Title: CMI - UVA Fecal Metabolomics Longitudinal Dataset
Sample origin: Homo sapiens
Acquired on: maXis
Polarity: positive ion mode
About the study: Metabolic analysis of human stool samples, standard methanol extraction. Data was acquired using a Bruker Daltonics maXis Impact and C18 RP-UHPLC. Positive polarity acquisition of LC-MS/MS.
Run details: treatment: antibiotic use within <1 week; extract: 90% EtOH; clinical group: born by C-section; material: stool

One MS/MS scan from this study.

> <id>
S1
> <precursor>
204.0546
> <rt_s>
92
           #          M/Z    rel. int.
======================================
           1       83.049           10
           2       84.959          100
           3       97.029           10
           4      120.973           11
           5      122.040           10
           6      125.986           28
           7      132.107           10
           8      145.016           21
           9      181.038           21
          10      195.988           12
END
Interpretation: By mass alone: 83.049 C5H7O+. No confident formula. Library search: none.
